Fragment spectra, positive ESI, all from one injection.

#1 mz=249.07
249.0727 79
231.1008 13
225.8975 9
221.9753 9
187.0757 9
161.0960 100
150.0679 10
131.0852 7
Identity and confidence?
Low-mass fragments fit 131.0852 C10H11+. tR 102 s.

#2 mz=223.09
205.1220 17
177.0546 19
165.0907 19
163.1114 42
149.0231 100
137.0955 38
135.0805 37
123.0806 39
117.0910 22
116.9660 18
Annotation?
Low-mass fragments fit 135.0805 C9H11O+, 123.0806 C8H11O+. tR 92 s.

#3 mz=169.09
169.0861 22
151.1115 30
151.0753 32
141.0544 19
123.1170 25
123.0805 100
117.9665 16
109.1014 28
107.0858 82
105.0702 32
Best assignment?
No confident match or formula. tR 101 s.

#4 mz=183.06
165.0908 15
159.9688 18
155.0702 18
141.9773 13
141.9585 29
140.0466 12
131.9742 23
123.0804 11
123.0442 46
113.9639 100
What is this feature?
Low-mass fragments fit 123.0804 C8H11O+. tR 104 s.

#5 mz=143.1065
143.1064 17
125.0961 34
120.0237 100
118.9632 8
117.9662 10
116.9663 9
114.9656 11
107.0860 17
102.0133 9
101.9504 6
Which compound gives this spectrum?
Low-mass fragments fit 125.0961 C8H13O+. tR 97 s.

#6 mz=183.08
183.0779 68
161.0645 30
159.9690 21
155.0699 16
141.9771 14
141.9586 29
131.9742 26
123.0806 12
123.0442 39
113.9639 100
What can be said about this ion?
Unassigned. tR 100 s.

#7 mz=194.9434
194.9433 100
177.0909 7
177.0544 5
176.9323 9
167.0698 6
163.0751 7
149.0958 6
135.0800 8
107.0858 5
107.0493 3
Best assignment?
No annotation. tR 93 s.

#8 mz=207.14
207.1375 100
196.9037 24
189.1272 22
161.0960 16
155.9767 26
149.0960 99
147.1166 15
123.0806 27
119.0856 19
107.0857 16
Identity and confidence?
Low-mass fragments fit 123.0806 C8H11O+, 119.0856 C9H11+, 107.0857 C8H11+. tR 93 s.

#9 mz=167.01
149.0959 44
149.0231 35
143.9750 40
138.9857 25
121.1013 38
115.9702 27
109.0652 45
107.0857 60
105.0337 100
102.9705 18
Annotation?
Likely inorganic or metal-containing ion. This scan alone may not settle the call. Estimated probability 0.78. tR 92 s.

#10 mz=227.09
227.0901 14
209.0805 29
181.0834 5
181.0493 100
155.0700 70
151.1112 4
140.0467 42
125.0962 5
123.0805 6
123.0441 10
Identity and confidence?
Low-mass fragments fit 155.0700 C8H11O3+, 123.0805 C8H11O+, 123.0441 C7H7O2+. tR 103 s.

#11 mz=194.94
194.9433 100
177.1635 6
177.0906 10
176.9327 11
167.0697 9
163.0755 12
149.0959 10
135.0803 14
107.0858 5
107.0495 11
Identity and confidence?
No annotation. tR 103 s.

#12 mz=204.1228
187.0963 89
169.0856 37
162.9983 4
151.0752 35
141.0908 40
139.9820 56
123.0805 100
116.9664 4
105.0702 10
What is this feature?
Low-mass fragments fit 141.0908 C8H13O2+. tR 95 s.

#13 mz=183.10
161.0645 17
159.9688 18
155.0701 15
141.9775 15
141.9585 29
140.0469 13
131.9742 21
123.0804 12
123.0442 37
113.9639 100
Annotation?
Low-mass fragments fit 155.0701 C8H11O3+, 123.0804 C8H11O+, 123.0442 C7H7O2+. tR 102 s.

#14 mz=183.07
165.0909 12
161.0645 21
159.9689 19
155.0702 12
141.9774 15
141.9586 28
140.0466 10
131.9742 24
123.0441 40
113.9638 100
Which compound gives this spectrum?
No confident match or formula. tR 96 s.

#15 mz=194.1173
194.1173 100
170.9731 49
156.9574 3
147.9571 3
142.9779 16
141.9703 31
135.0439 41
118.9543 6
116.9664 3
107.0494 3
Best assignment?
Low-mass fragments fit 107.0494 C7H7O+. tR 101 s.

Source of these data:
Mass spectrometer: qExactive
Run details: method: C18 reversed phase, positive mode, QExactive, data-dependent MS/MS; run type: blank
Project: Fermentation Festival Samples GNPS
